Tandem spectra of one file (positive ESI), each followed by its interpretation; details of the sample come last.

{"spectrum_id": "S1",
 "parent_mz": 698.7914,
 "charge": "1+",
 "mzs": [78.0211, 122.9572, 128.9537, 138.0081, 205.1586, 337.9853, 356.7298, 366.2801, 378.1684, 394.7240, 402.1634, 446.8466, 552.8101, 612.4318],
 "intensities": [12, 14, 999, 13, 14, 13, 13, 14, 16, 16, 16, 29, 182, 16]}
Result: Reads as inorganic or metal-containing ion. (p = 0.80). tR 15.7 min. Collision energy 35.

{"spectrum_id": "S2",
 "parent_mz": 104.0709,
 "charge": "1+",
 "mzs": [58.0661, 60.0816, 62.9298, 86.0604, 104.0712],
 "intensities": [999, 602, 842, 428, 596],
 "annotation": ["C3H8N+ (loss of CH2O2)", "C3H10N+ (loss of CO2)", "", "C4H8NO+ (loss of H2O)", "C4H10NO2+ (precursor)"]}
Result: Likely formula C4H9NO2 ([M+H]+, ion C4H10NO2+). (p = 0.84). tR 15.8 min. Collision energy 35.

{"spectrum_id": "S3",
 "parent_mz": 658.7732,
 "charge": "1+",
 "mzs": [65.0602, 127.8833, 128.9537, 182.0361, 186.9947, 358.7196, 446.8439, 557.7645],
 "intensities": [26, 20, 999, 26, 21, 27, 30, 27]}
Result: Reads as inorganic or metal-containing ion. (p = 0.65). tR 15.8 min. Collision energy 35.

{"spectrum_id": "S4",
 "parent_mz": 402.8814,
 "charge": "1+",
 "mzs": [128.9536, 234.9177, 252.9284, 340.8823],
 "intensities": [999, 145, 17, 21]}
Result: Reads as inorganic or metal-containing ion. (p = 0.80). tR 15.5 min. Collision energy 35.

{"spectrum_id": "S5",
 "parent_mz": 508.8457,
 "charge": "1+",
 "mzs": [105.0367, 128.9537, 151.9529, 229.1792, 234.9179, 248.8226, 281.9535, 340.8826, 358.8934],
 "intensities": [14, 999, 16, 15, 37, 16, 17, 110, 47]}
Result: Reads as inorganic or metal-containing ion. (p = 0.80). tR 15.7 min. Collision energy 35.

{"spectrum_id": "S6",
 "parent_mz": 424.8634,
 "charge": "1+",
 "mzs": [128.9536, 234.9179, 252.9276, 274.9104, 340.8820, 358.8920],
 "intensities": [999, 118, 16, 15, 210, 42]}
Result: Reads as inorganic or metal-containing ion. (p = 0.80). tR 15.5 min. Collision energy 35.

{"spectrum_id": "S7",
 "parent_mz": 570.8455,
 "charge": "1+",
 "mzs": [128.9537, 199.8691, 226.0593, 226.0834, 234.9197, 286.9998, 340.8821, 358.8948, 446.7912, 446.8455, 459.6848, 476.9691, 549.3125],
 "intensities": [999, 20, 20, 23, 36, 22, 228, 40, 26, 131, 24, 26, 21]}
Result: Reads as inorganic or metal-containing ion. (p = 0.80). tR 15.7 min. Collision energy 35.

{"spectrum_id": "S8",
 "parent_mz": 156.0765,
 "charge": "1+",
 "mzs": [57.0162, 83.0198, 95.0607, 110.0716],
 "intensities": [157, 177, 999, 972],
 "annotation": ["", "", "C5H7N2+ (loss of CH3NO2)", "C5H8N3+ (loss of CH2O2)"]}
Result: Likely formula C6H9N3O2 ([M+H]+, ion C6H10N3O2+). (p = 0.83). tR 15.7 min. Collision energy 35.
Candidates for C6H9N3O2 [M+H]+, with the chance of each: histidine, NC(Cc1c[nH]cn1)C(=O)O, p=0.44; 3-Imidazolyl-alanine, NC(Cc1ncc[nH]1)C(=O)O, p=0.14; none of these, p=0.42

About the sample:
Sample origin: Homo sapiens
Instrument: Thermo Q Exactive Orbitrap
Preparation in this study: Cells rinsed in ice-cold ammonium acetate, extracted with 80% methanol, dried, resuspended in water/acetonitrile; ZIC-pHILIC HILIC column, Q-Exactive, polarity switching, MS1 resolution 70,000.
Run details: treatment: IL-2 and IL-15 stimulation; material: primary NK cells from blood; time: day 3
Project: Primary human and mouse NK cell metabolomics
Accession: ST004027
